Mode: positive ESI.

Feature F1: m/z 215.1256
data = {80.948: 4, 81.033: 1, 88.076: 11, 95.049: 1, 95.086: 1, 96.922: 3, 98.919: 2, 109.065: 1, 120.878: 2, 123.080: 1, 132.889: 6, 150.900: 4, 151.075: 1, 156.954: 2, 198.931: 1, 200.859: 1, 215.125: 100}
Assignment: Fragments with one fitting formula: 95.049 C6H7O+. It comes off at 0.6 min.

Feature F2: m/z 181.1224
data = {81.070: 1, 83.049: 1, 85.029: (38, "C4H5O2+ (C7H12 lost)"), 89.023: 25, 89.060: 16, 93.070: 2, 95.049: 1, 105.070: 1, 107.034: 4, 107.085: 1, 111.968: 5, 117.055: 100, 121.065: 2, 121.101: 1, 123.044: 1, 123.080: (98, "C8H11O+ (C3H6O lost)"), 129.979: 2, 135.047: 18, 135.080: 2, 136.075: 1, 139.075: 3, 139.087: 5, 139.964: 1, 140.071: 2, 149.027: 10, 153.065: 3, 153.102: 1, 163.075: 2, 163.087: 4, 163.112: 3, 164.071: 1, 181.121: (21, "C11H17O2+ (precursor)")}
Assignment: Composition C11H17O2+; not identified further. It comes off at 1.0 min.

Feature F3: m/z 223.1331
data = {75.044: 1, 87.044: 1, 89.023: 1, 91.054: 1, 99.044: 1, 101.060: (46, "C5H9O2+"), 107.086: 2, 109.065: 1, 110.071: 2, 111.044: 1, 114.091: 1, 121.101: 1, 123.080: (100, "C8H11O+"), 125.035: 1, 135.080: 1, 136.076: 2, 138.092: 1, 149.023: 43, 149.096: 1, 150.092: 2, 154.086: 2, 159.118: 1, 161.071: 1, 161.108: 3, 163.075: 2, 163.112: 2, 165.091: 3, 177.055: 10, 177.103: 2, 178.087: 2, 179.081: 1, 179.118: 1, 205.097: 9, 205.122: (5, "C13H17O2+ (H2O lost)"), 206.081: 6}
Assignment: Tentative composition C13H19O3+. Another ion of the same compound would help confirm this. It comes off at 1.1 min.

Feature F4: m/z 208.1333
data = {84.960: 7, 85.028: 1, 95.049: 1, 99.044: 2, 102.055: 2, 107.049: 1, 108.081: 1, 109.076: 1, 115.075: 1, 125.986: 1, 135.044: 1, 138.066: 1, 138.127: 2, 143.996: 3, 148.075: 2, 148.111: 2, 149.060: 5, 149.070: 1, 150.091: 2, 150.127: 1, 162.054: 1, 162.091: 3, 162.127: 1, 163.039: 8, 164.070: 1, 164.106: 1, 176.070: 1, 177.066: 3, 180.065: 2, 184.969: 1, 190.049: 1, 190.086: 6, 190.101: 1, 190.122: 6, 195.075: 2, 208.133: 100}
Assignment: Tentative composition C12H18NO2+. May be an in-source fragment. It comes off at 1.6 min.

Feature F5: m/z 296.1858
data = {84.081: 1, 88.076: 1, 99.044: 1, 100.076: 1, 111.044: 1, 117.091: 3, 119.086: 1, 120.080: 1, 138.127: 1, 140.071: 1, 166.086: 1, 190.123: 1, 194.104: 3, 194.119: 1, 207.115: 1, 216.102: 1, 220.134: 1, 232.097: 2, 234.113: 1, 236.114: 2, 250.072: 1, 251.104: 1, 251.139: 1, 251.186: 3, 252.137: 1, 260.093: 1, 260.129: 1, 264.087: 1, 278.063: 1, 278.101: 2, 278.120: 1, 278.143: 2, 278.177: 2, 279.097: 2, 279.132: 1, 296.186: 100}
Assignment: Tentative composition C16H26NO4+. It comes off at 1.9 min.

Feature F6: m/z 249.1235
data = {83.049: 1, 95.049: 1, 105.070: 1, 109.065: 1, 119.085: 1, 121.065: 1, 131.085: 1, 133.101: (1, "C10H13+"), 138.091: (2, "C8H12NO+"), 141.054: (2, "C7H9O3+"), 143.085: 1, 157.101: 1, 159.092: 1, 159.117: 1, 160.075: (3, "C10H10NO+ (C3H7NO2 lost)"), 161.096: (1, "C11H13O+ (C2H4N2O2 lost)"), 162.091: (5, "C10H12NO+ (C3H5NO2 lost)"), 175.075: 1, 175.112: 1, 177.102: (3, "C10H13N2O+ (C3H4O2 lost)"), 185.107: (13, "C12H13N2+ (CH2O2 + H2O lost)"), 189.090: 1, 189.109: 1, 203.121: 1, 204.066: 1, 204.101: (2, "C12H14NO2+ (CH3NO lost)"), 213.102: (4, "C13H13N2O+ (2 H2O lost)"), 217.098: 1, 221.047: 2, 221.130: 2, 231.039: 1, 231.076: 3, 231.113: (34, "C13H15N2O2+ (H2O lost)"), 231.150: 4, 232.097: (1, "C13H14NO3+ (NH3 lost)"), 249.124: (100, "C13H17N2O3+ (precursor)")}
Assignment: [M+H]+ of C13H16N2O3; a weak lead is CC(NCCc1c[nH]c2ccc(O)cc12)C(=O)O or something close to it. It comes off at 3.3 min.
Candidates for C13H16N2O3 [M+H]+, with the chance of each: CC(NCCc1c[nH]c2ccc(O)cc12)C(=O)O 50% | CC(O)C(=O)NCCc1c[nH]c2ccc(O)cc12 (in silico) 3% | O=C(O)C(Cc1c[nH]c2ccccc12)NCCO (in silico) 3% | other 44%

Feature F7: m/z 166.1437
data = {89.060: (6, "C4H9O2+ (C3H11NO lost)"), 93.070: 1, 103.075: (100, "C5H11O2+ (C2H9NO lost)"), 106.065: 1, 107.049: 1, 117.091: (30, "C6H13O2+ (CH7NO lost)"), 120.080: 2, 120.089: 1, 122.060: 13, 124.039: 2, 124.076: 11, 124.085: 1, 128.144: 2, 138.091: 2, 138.127: 3, 148.040: 2, 148.075: 3, 149.060: 1, 149.117: (29, "C7H17O3+ (NH3 lost)"), 151.099: 1, 152.071: 5}
Assignment: Tentative composition C7H20NO3+. The call may need more than this one scan. It comes off at 3.6 min.

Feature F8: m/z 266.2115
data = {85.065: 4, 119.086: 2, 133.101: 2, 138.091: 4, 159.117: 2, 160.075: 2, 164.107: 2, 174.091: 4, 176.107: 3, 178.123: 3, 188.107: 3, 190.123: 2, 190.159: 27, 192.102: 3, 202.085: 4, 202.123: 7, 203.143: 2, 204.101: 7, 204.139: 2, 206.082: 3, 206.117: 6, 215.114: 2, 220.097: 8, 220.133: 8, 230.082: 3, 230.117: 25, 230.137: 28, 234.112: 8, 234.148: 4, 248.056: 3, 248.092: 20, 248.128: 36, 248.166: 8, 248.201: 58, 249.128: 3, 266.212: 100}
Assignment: Composition C16H28NO2+; not identified further. It comes off at 3.7 min.

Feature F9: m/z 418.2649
data = {83.049: (6, "C5H7O+"), 87.044: (100, "C4H7O2+"), 89.060: (24, "C4H9O2+"), 95.049: (6, "C6H7O+"), 101.060: (7, "C5H9O2+"), 103.039: (25, "C4H7O3+"), 103.075: 3, 104.042: 6, 105.043: 5, 109.065: (6, "C7H9O+"), 113.060: (11, "C6H9O2+"), 127.075: (11, "C7H11O2+"), 131.070: (15, "C6H11O3+"), 133.086: (18, "C6H13O3+"), 173.096: 3, 175.097: (9, "C8H15O4+"), 231.102: 4, 245.115: 4, 273.112: 6, 275.129: 4, 277.107: 4, 291.087: 4, 291.123: 5, 301.107: 5, 305.102: 4, 319.118: 10, 323.115: 4, 337.128: 13, 347.113: 7, 347.150: 4, 355.139: 6, 365.123: 16, 365.161: 4, 383.133: 14, 400.185: 5, 401.145: 5}
Assignment: [M+NH4]+ of C17H36O10; a weak lead is COC(O)COCCOCCOCCOCCOCCOCCOCCO or something close to it. It comes off at 3.8 min.
Candidates for C17H36O10 [M+NH4]+, with the chance of each: COC(O)COCCOCCOCCOCCOCCOCCOCCO 27% | other 73%

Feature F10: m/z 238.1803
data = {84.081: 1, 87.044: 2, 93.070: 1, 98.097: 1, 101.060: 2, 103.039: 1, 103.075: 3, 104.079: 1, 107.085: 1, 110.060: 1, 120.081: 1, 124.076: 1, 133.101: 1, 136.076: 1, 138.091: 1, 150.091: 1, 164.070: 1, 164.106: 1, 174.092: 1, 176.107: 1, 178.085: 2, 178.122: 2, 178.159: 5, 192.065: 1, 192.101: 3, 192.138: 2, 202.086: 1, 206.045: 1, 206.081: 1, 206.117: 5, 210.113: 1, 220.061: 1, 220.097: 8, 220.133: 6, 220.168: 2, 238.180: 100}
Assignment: Tentative composition C14H24NO2+. It comes off at 3.8 min.

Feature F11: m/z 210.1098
data = {81.070: (12, "C6H9+"), 89.060: (4, "C4H9O2+"), 96.081: (6, "C6H10N+"), 98.060: (9, "C5H8NO+"), 99.081: (7, "C6H11O+"), 103.039: (49, "C4H7O3+"), 103.075: (29, "C5H11O2+"), 107.086: (5, "C8H11+"), 109.065: (41, "C7H9O+"), 110.060: (4, "C6H8NO+"), 111.044: (6, "C6H7O2+ (C3H10NNaO lost)"), 112.076: (10, "C6H10NO+ (C3H7NaO2 lost)"), 113.060: (4, "C6H9O2+ (C3H8NNaO lost)"), 117.091: (25, "C6H13O2+ (C3H4NNaO lost)"), 119.085: (6, "C9H11+ (H6NNaO3 lost)"), 122.060: (7, "C7H8NO+ (C2H9NaO2 lost)"), 123.081: (12, "C8H11O+ (CH6NNaO2 lost)"), 124.076: (22, "C7H10NO+ (C2H7NaO2 lost)"), 136.075: (8, "C8H10NO+ (CH7NaO2 lost)"), 138.091: (5, "C8H12NO+ (CH5NaO2 lost)"), 147.081: 4, 150.055: 4, 150.090: (8, "C7H13NNaO+ (C2H4O2 lost)"), 151.075: (4, "C9H11O2+ (H6NNaO lost)"), 164.106: 24, 165.091: 6, 168.066: 7, 168.102: (20, "C9H14NO2+ (H3NaO lost)"), 169.086: (7, "C9H13O3+ (H4NNa lost)"), 175.112: 4, 178.122: 4, 192.101: 25, 192.138: 10, 193.087: 4, 193.144: 10, 210.111: (100, "C9H17NNaO3+ (precursor)")}
Assignment: Likely formula C9H17NO3 ([M+Na]+, ion C9H17NNaO3+). Another ion of the same compound would help confirm this. It comes off at 4.1 min.

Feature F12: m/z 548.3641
data = {81.070: (6, "C6H9+"), 83.029: 5, 87.044: (14, "C4H7O2+"), 89.060: (100, "C4H9O2+"), 95.049: (9, "C6H7O+"), 99.044: (6, "C5H7O2+"), 109.065: (12, "C7H9O+"), 111.044: (7, "C6H7O2+"), 133.086: (76, "C6H13O3+"), 135.080: (7, "C9H11O+"), 143.085: (7, "C11H11+"), 151.076: (6, "C9H11O2+"), 163.075: (6, "C10H11O2+"), 165.091: (6, "C10H13O2+"), 168.064: 6, 177.112: (28, "C8H17O4+"), 181.087: (7, "C10H13O3+"), 185.975: 6, 193.085: 10, 201.091: (8, "C13H13O2+"), 203.106: (8, "C13H15O2+"), 221.079: 6, 221.136: 6, 237.110: 6, 238.115: 6, 251.722: 7, 431.161: 6, 449.146: 7, 470.193: 6, 495.180: 7, 503.303: 10, 530.175: 10}
Assignment: Likely formula C24H50O12 ([M+NH4]+, ion C24H54NO12+). Class: Organooxygen compounds. It comes off at 4.3 min.
Candidates for C24H50O12 [M+NH4]+, with the chance of each: CCOCCOCCOCCOCCOCCOCCOCCOCCOCCOCCOCCO (in silico) 8% | OCCOCCOCCOCCOCCCCOCCOCCOCCOCCOCCOCCO (in silico) 3% | other 89%

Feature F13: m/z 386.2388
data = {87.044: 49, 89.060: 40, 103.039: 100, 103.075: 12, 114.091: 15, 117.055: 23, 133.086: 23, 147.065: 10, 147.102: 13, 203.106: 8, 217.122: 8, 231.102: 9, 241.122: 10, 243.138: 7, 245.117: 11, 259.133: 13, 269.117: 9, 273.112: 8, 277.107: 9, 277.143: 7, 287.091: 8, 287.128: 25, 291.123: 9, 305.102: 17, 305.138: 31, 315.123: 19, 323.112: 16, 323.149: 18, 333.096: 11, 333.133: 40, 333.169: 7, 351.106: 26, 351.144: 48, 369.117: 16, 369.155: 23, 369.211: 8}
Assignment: Likely formula C16H32O9 ([M+NH4]+, ion C16H36NO9+). It comes off at 4.4 min.

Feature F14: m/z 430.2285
data = {87.044: (5, "C4H7O2+"), 89.060: (7, "C4H9O2+"), 103.039: (47, "C4H7O3+"), 103.075: (8, "C5H11O2+"), 117.055: (100, "C5H9O3+ (piece *CCOCC(=O)OC)"), 127.075: (4, "C7H11O2+"), 131.070: 2, 133.086: (5, "C6H13O3+"), 147.065: (5, "C6H11O4+"), 147.102: 3, 161.081: (10, "C7H13O4+ (piece *CCOCCOCC(=O)OC)"), 177.113: 1, 191.091: 1, 235.117: 2, 249.133: 2, 257.118: 2, 285.112: 2, 289.107: 2, 303.122: 2, 313.143: 2, 321.133: 1, 331.117: 3, 331.154: 3, 335.112: 1, 349.128: 4, 349.166: 2, 359.111: 2, 359.149: 2, 367.139: 2, 377.122: 4, 377.161: 3, 395.133: 6, 395.172: 2, 413.146: 2, 413.195: 2, 430.223: (4, "C17H36NO11+ (precursor)")}
Assignment: [M+NH4]+ of C17H32O11, probably COC(=O)COCCOCCOCCOCCOCCOCCOCC(=O)O. Class: Carboxylic acids and derivatives. It comes off at 4.5 min.
Candidates for C17H32O11 [M+NH4]+, with the chance of each: COC(=O)COCCOCCOCCOCCOCCOCCOCC(=O)O 72% | other 28%

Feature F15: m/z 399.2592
data = {81.070: (29, "C6H9+"), 83.049: (13, "C5H7O+"), 87.044: (20, "C4H7O2+"), 89.060: (81, "C4H9O2+"), 99.044: (19, "C5H7O2+"), 99.080: (40, "C6H11O+"), 109.065: (15, "C7H9O+"), 133.086: (100, "C6H13O3+"), 143.107: (28, "C8H15O2+"), 147.080: (13, "C10H11O+"), 157.101: (13, "C12H13+"), 159.081: (13, "C11H11O+"), 161.097: (14, "C11H13O+"), 163.076: (15, "C10H11O2+"), 171.117: (15, "C13H15+"), 187.111: (14, "C13H15O+"), 189.091: (14, "C12H13O2+"), 201.091: (13, "C13H13O2+"), 215.107: (17, "C14H15O2+"), 229.122: 17, 257.118: 17, 271.133: 22, 275.128: 19, 289.143: 21, 299.128: 19, 303.123: 14, 317.139: 30, 318.141: 18, 321.134: 16, 335.149: 23, 345.133: 17, 346.135: 18, 363.142: 26, 364.145: 31, 381.154: 22, 382.155: 20}
Assignment: Likely formula C18H38O9 ([M+H]+, ion C18H39O9+). Class: Organooxygen compounds. It comes off at 4.8 min.

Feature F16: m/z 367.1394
data = {83.049: (31, "C5H7O+"), 109.065: (23, "C7H9O+"), 111.044: (29, "C6H7O2+"), 145.101: (23, "C11H13+"), 157.101: (25, "C12H13+"), 161.096: (23, "C11H13O+"), 171.117: (31, "C13H15+"), 173.096: (23, "C12H13O+"), 185.081: (27, "C9H13O4+"), 185.132: (23, "C14H17+"), 186.084: 34, 187.112: (22, "C13H15O+"), 204.094: 32, 211.112: (22, "C15H15O+"), 213.128: (26, "C15H17O+"), 215.107: (39, "C14H15O2+"), 229.122: (36, "C15H17O2+"), 243.102: (25, "C15H15O3+"), 243.138: (27, "C16H19O2+"), 257.117: (41, "C16H17O3+"), 257.154: 26, 259.133: (26, "C16H19O3+"), 261.111: 22, 275.129: (36, "C16H19O4+ (C2H4O4 lost)"), 285.113: (35, "C17H17O4+ (CH6O4 lost)"), 285.149: 34, 303.123: (57, "C17H19O5+ (CH2O2 + H2O lost)"), 303.159: 38, 313.144: 26, 321.134: 39, 331.118: (39, "C18H19O6+ (2 H2O lost)"), 331.155: 44, 332.146: 51, 349.129: 68, 349.167: 37, 367.137: (100, "C18H23O8+ (precursor)")}
Assignment: Likely formula C18H22O8 ([M+H]+, ion C18H23O8+). It comes off at 4.8 min.

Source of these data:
Source given for the study: environmental samples
MS platform: Q Exactive
Study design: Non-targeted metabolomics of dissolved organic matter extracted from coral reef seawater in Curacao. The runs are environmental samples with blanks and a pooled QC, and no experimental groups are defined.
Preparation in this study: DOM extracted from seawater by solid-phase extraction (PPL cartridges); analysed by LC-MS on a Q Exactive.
Method: Q Exactive LC-MS
Setting: coral reef
Material: coral reef seawater dissolved organic matter
Extract: solid-phase extraction (PPL)
Project: DOM - Curacao Coral Reef
